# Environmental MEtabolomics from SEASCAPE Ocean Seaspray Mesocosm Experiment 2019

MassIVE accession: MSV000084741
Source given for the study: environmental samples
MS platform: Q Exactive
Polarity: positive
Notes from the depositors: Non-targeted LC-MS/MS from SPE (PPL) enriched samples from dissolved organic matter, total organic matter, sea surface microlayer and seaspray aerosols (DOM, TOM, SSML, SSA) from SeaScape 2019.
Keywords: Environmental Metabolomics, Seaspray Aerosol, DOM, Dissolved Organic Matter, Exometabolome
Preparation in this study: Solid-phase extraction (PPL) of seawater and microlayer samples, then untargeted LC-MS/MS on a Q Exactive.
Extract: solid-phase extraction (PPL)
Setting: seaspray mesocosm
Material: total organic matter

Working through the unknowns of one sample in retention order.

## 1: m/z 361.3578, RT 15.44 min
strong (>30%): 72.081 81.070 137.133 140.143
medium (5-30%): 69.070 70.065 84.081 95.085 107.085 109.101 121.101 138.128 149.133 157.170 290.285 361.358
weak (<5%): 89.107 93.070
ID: Ion C24H45N2+, likely [M+H]+ of C24H44N2; structure open. (p = 0.88).
Peak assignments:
  69.070 C5H9+
  70.065 C4H8N+
  72.081 C4H10N+
  81.070 C6H9+
  84.081 C5H10N+
  89.107 C4H13N2+
  93.070 C7H9+
  95.085 C7H11+
  107.085 C8H11+
  109.101 C8H13+
  121.101 C9H13+
  137.133 C10H17+
  138.128 C9H16N+
  140.143 C9H18N+
  149.133 C11H17+
  157.170 C9H21N2+
  290.285 C20H36N+ (loss of C4H9N)
  361.358 C24H45N2+ (precursor)

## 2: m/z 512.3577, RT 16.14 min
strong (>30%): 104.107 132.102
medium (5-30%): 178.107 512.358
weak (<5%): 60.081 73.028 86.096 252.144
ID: Tentative formulas, best first: C28H50NO7+, score 0.84. If C28H50NO7+: fragments: 178.107 C7H16NO4+, 132.102 C6H14NO2+, 104.107 C5H14NO+.

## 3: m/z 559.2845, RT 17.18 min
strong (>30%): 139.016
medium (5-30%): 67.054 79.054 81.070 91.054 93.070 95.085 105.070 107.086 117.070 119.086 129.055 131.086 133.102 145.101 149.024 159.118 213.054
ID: Tentative composition C28H48O7PS+. (p = 0.85).
Peak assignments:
  67.054 C5H7+
  79.054 C6H7+
  81.070 C6H9+
  91.054 C7H7+
  93.070 C7H9+
  95.085 C7H11+
  105.070 C8H9+
  107.086 C8H11+
  117.070 C9H9+
  119.086 C9H11+
  129.055 C6H9O3+
  131.086 C10H11+
  133.102 C10H13+
  139.016 C3H8O4P+
  145.101 C11H13+
  149.024 C8H5O3+
  159.118 C12H15+
  213.054 C13H9O3+

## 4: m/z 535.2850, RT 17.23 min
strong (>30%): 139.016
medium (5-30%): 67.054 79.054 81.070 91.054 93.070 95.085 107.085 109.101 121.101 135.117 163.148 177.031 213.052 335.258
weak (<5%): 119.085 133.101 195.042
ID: Low-mass fragments fit 163.148 C12H19+, 135.117 C10H15+, 121.101 C9H13+, 109.101 C8H13+, 107.085 C8H11+, 95.085 C7H11+, 93.070 C7H9+, 91.054 C7H7+, 81.070 C6H9+, 79.054 C6H7+, 67.054 C5H7+.

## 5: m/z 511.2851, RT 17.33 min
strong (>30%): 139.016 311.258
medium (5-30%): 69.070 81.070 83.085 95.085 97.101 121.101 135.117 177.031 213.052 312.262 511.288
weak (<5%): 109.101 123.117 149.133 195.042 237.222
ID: Low-mass fragments fit 135.117 C10H15+, 121.101 C9H13+, 97.101 C7H13+, 95.085 C7H11+, 83.085 C6H11+, 81.070 C6H9+, 69.070 C5H9+.

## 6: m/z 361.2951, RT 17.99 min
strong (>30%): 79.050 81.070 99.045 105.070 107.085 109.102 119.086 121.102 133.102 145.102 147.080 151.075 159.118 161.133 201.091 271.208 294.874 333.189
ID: Tentative composition C20H41O5+. (p = 0.83).
Peak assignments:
  81.070 C6H9+
  99.045 C5H7O2+
  105.070 C8H9+
  107.085 C8H11+
  109.102 C8H13+
  119.086 C9H11+
  121.102 C9H13+
  133.102 C10H13+
  145.102 C11H13+
  147.080 C10H11O+
  151.075 C9H11O2+
  159.118 C12H15+
  161.133 C12H17+

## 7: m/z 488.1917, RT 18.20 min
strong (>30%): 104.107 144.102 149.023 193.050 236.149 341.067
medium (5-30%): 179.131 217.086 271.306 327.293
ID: Ion formula C25H30NO9+; adduct and structure open. This scan alone may not settle the call. (p = 0.96).
Peak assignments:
  149.023 C8H5O3+
  179.131 C11H17NO+•
  193.050 C10H9O4+
  217.086 C13H13O3+
  236.149 C10H22NO5+

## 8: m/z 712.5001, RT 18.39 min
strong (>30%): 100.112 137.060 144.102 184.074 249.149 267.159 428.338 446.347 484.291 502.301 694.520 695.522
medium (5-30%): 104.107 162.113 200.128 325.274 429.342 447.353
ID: Low-mass fragments fit 144.102 C7H14NO2+, 137.060 C8H9O2+, 104.107 C5H14NO+, 100.112 C6H14N+.

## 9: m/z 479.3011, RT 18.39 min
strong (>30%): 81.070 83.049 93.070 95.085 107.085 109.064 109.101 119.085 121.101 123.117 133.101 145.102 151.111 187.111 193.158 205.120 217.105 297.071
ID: Ion formula C27H43O7+; adduct and structure open. (p = 0.97).
Peak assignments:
  81.070 C6H9+
  83.049 C5H7O+
  93.070 C7H9+
  95.085 C7H11+
  107.085 C8H11+
  109.064 C7H9O+
  109.101 C8H13+
  119.085 C9H11+
  121.101 C9H13+
  123.117 C9H15+
  133.101 C10H13+
  145.102 C11H13+
  151.111 C10H15O+
  187.111 C13H15O+
  193.158 C13H21O+
Chance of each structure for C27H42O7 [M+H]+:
  CC=CCCC1CC=CC(O)C(C)(C)C(=O)C(C)C=C(C)C2(C)CC(O)CC(O)(CC(=O)O1)O2 (7%)
  20,21-didehydroacutiphycin, CC=CCCC1CC=C(C)C(O)C(C)(C)C(=O)C(C)C=C(C)C2CC(O)CC(O)(CC(=O)O1)O2 (7%)
  other (86%)

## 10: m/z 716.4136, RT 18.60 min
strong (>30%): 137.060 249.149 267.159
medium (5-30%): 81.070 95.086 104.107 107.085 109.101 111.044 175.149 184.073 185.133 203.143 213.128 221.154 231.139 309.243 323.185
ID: Tentative formulas, best first: C36H63NO11P+, score 0.42. Low-mass fragments fit 137.060 C8H9O2+, 111.044 C6H7O2+, 109.101 C8H13+, 107.085 C8H11+, 104.107 C5H14NO+, 95.086 C7H11+, 81.070 C6H9+.

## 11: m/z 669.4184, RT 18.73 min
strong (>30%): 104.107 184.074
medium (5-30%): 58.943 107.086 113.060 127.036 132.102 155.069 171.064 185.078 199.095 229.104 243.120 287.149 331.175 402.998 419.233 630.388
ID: Low-mass fragments fit 132.102 C6H14NO2+, 113.060 C6H9O2+, 107.086 C8H11+, 104.107 C5H14NO+.

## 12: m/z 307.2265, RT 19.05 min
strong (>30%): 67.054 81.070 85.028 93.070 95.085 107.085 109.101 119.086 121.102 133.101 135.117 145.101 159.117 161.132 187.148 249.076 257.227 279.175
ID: Ion formula C19H31O3+; adduct and structure open. (p = 1.00).
Peak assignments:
  67.054 C5H7+
  81.070 C6H9+
  85.028 C4H5O2+
  93.070 C7H9+
  95.085 C7H11+
  107.085 C8H11+
  109.101 C8H13+
  119.086 C9H11+
  121.102 C9H13+
  133.101 C10H13+
  135.117 C10H15+
  145.101 C11H13+
  159.117 C12H15+
  161.132 C12H17+
  187.148 C14H19+
Chance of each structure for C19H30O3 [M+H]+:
  Oxandrolone, CC12COC(=O)CC1CCC1C2CCC2(C)C1CCC2(C)O (17%)
  CC12CCC(=O)OC1CCC1C2CCC2(C)C1CCC2(C)O (7%)
  CC12CCC3C(CCC4CC(OO)CCC43C)C1CCC2=O (6%)
  other (70%)

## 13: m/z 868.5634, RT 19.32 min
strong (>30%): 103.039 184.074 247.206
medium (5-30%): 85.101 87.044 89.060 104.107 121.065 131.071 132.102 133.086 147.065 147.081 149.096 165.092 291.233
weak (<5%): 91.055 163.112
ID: Low-mass fragments fit 149.096 C10H13O+, 147.065 C6H11O4+, 133.086 C6H13O3+, 131.071 C6H11O3+, 121.065 C8H9O+, 104.107 C5H14NO+, 103.039 C4H7O3+, 89.060 C4H9O2+, 87.044 C4H7O2+, 85.101 C6H13+.

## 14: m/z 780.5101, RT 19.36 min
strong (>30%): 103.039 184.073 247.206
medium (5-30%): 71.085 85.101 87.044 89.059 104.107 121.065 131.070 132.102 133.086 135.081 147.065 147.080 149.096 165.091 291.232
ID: Low-mass fragments fit 165.091 C10H13O2+, 149.096 C10H13O+, 147.065 C6H11O4+, 135.081 C9H11O+, 133.086 C6H13O3+, 132.102 C6H14NO2+, 131.070 C6H11O3+, 121.065 C8H9O+, 104.107 C5H14NO+, 103.039 C4H7O3+, 89.059 C4H9O2+, 87.044 C4H7O2+, 85.101 C6H13+, 71.085 C5H11+.

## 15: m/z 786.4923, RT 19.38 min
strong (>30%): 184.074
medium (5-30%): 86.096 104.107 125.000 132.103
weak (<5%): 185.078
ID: Low-mass fragments fit 104.107 C5H14NO+, 86.096 C5H12N+.
